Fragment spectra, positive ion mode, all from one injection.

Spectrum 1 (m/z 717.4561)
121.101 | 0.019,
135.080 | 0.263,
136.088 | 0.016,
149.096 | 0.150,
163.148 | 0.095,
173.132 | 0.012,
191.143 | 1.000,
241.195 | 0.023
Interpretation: Likely Antioxidant TH-1790, Cc1cc(C(C)(C)C)c(O)c(C)c1Cn1c(=O)n(Cc2c(C)cc(C(C)(C)C)c(O)c2C)c(=O)n(Cc2c(C)cc(C(C)(C)C)c(O)c2C)c1=O (C42H57N3O6, [M+NH4]+). Estimated probability 0.82. Retention 1756 s.
Assigned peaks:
135.080 C9H11O+
149.096 C10H13O+
163.148 C12H19+
191.143 C13H19O+
Possible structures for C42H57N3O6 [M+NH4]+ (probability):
Antioxidant TH-1790, Cc1cc(C(C)(C)C)c(O)c(C)c1Cn1c(=O)n(Cc2c(C)cc(C(C)(C)C)c(O)c2C)c(=O)n(Cc2c(C)cc(C(C)(C)C)c(O)c2C)c1=O, p=0.82
none of these, p=0.18

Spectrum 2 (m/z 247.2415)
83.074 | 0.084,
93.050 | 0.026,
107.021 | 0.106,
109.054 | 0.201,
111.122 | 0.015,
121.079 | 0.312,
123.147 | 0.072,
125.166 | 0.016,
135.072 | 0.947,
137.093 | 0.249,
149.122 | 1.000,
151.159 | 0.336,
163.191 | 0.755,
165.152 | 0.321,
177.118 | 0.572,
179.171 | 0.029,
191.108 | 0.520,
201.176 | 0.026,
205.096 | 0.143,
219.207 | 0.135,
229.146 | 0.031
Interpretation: The ion is C18H31+. A better scan would help confirm this. Some main peaks are unassigned, so the spectrum may be mixed. Retention 1640 s.

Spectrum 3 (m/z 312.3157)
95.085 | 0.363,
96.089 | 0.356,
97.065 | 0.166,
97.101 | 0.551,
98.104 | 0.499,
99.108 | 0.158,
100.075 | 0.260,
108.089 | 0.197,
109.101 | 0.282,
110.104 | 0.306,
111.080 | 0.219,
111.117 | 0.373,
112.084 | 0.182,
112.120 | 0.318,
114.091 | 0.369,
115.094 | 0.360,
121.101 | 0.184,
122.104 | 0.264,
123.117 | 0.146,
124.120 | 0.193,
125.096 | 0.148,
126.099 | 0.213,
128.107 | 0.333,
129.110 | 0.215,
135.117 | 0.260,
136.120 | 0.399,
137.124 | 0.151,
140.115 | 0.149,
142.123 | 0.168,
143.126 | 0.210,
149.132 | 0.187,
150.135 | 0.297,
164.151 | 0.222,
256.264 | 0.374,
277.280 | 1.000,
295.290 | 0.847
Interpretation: Losses from the precursor: NH3 to 295.290, H2O + NH3 to 277.280. By mass alone: 111.117 C8H15+, 111.080 C7H11O+, 109.101 C8H13+, 100.075 C5H10NO+, 97.101 C7H13+, 97.065 C6H9O+, 95.085 C7H11+. Formula: undetermined. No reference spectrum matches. Retention 1780 s.

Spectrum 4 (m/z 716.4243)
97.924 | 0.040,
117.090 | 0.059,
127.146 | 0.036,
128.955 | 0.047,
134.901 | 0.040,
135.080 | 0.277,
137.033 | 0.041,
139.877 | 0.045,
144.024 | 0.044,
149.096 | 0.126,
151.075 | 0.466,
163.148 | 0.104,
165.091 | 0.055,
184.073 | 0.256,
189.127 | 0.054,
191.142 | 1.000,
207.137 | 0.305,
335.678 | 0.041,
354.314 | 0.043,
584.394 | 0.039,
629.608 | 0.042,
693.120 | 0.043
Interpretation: Ion formula probably C42H58N3O7+. Estimated probability 0.67. Retention 1680 s.
Assigned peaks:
117.090 C6H13O2+
135.080 C9H11O+
149.096 C10H13O+
151.075 C9H11O2+
163.148 C12H19+
165.091 C10H13O2+
184.073 C9H12O4+•
189.127 C13H17O+
191.142 C13H19O+
207.137 C13H19O2+
354.314 C25H40N+
Possible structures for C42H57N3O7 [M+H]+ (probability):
Cc1cc(C(C)(C)C)c(O)c(C)c1Cn1c(=O)n(Cc2c(C)cc(C(C)(C)C)c(O)c2C)c(=O)n(Cc2c(C)c(O)c(C(C)(C)C)c(O)c2C)c1=O (in silico), p=0.16
none of these, p=0.84

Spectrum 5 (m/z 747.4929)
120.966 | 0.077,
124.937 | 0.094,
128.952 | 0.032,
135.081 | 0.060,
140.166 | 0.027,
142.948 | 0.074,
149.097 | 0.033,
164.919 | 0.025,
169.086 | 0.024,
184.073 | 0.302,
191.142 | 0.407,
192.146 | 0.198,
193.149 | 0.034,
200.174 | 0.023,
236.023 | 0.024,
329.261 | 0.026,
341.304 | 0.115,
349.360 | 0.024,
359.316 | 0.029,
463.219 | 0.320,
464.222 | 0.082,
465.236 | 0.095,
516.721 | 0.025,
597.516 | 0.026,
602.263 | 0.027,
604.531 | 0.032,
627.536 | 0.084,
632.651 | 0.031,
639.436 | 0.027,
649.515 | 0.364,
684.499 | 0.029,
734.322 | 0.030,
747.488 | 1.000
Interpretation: By mass alone: 169.086 C9H13O3+, 135.081 C9H11O+. Formula: undetermined. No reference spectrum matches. Retention 1774 s.

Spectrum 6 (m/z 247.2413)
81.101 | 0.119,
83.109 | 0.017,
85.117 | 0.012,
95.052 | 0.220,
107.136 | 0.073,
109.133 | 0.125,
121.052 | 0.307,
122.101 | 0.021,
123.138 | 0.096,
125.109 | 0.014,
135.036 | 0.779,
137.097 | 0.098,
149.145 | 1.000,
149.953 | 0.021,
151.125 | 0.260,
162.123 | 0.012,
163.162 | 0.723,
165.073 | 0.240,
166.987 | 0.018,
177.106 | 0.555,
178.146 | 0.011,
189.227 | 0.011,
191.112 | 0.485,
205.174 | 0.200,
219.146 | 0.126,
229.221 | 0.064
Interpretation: The ion is C18H31+. A better scan would help confirm this. Some main peaks are unassigned, so the spectrum may be mixed. Retention 1702 s.

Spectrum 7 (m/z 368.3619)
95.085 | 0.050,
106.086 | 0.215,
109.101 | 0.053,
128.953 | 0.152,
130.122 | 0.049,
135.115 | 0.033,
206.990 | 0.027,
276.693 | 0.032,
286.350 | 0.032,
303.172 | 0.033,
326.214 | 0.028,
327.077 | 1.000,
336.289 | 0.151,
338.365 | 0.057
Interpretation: By mass alone: 109.101 C8H13+, 106.086 C4H12NO2+. Formula: undetermined. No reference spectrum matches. Retention 1781 s.

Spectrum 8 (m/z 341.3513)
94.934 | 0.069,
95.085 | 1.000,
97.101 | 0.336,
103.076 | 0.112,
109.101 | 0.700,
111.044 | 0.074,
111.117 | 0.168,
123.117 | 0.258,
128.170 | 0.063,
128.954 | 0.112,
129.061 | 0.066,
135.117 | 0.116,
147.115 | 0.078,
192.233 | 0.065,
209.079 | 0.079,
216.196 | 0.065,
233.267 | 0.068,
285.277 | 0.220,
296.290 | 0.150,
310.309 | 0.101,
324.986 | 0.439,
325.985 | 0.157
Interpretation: Ion formula probably C21H45N2O+. Estimated probability 0.66. Retention 1600 s.
Assigned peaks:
95.085 C7H11+
97.101 C7H13+
109.101 C8H13+
111.117 C8H15+
123.117 C9H15+
135.117 C10H15+
310.309 C20H40NO+ loss of CH5N
Possible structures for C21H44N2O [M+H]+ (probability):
N-[3-(dimethylamino)propyl]hexadecanamide, CCCCCCCCCCCCCCCC(=O)NCCCN(C)C, p=0.15
none of these, p=0.85

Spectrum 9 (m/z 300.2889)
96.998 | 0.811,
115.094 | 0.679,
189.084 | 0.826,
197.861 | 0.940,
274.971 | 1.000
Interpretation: The ion is C18H38NO2+. Retention 1670 s.

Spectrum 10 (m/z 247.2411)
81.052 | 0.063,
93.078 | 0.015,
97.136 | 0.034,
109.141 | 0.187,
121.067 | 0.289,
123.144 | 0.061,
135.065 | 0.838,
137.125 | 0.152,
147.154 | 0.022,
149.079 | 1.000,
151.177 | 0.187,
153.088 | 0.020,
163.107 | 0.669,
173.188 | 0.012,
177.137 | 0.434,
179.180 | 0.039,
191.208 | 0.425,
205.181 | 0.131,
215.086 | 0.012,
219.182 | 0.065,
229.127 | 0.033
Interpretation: Ion formula probably C18H31+. A better scan would help confirm this. Some main peaks are unassigned, so the spectrum may be mixed. Retention 1771 s.

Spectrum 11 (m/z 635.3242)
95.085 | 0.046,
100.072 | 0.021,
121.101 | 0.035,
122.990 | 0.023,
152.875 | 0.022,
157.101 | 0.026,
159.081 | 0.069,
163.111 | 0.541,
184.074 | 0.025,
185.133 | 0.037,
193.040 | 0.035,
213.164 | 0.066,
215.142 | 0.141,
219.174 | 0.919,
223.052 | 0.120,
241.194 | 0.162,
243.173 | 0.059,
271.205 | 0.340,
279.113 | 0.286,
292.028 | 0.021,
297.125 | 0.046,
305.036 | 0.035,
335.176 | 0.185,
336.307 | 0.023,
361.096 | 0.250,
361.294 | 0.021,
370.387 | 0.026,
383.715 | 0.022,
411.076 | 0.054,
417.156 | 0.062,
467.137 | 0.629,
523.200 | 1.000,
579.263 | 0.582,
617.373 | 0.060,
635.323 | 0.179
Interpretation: Losses from the precursor: C4H8 to 579.263. By mass alone: 163.111 C11H15O+. Formula: undetermined. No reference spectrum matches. Retention 1707 s.

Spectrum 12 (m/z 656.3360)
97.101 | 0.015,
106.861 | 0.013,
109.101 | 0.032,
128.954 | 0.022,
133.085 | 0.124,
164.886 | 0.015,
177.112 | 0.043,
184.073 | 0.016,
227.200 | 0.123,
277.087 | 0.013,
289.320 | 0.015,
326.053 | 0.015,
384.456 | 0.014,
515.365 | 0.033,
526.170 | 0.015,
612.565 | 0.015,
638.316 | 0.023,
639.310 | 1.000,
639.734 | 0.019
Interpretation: Losses from the precursor: NH3 to 639.310. Formula candidates: C40H47FNO6+ (70% of fragment height). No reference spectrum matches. Retention 1608 s.

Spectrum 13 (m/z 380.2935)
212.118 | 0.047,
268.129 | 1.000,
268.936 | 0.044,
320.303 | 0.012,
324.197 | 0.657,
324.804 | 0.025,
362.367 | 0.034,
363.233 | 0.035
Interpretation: The ion is C26H38NO+. A better scan would help confirm this. Retention 1585 s.

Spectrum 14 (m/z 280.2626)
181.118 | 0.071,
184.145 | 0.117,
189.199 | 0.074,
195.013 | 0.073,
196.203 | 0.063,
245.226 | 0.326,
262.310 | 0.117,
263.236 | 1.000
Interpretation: Losses from the precursor: NH3 to 263.236, H2O + NH3 to 245.226. Formula candidates: C18H34NO+ (47% of fragment height). If right, neutral C18H33NO, [M+H]+. If C18H34NO+: fragment formulas: 263.236 C18H31O+, 245.226 C18H29+. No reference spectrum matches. Retention 1613 s.

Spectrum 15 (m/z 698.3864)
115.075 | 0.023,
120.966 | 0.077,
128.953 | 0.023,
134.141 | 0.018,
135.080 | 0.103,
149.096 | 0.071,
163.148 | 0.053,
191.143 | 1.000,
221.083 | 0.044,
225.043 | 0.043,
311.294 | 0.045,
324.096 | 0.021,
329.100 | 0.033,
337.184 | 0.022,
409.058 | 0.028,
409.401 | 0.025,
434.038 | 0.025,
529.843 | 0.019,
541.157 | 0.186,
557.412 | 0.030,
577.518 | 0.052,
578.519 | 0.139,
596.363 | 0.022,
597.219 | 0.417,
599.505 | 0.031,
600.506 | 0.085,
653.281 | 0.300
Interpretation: By mass alone: 163.148 C12H19+, 135.080 C9H11O+. Formula: undetermined. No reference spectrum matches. Retention 1666 s.

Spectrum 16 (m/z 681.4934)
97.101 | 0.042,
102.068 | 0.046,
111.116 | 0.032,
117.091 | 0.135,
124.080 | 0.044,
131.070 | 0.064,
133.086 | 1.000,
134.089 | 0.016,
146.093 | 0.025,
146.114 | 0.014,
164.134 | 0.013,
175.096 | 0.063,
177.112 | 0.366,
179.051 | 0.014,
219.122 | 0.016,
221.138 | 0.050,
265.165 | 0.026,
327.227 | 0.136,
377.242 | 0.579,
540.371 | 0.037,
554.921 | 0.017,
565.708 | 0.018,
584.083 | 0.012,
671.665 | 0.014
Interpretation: By mass alone: 133.086 C6H13O3+, 131.070 C6H11O3+, 117.091 C6H13O2+. Formula: undetermined. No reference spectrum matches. Retention 1593 s.

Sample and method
Organism or sample type: Mus musculus
MS platform: LTQ Orbitrap Velos
Treatment: West Nile virus E218A mutant
Strain: C57BL/6J
Extract: MPLEx chloroform/methanol, lipid phase
Method: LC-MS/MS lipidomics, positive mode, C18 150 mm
Time: 4 days
Material: brain cortex
Project: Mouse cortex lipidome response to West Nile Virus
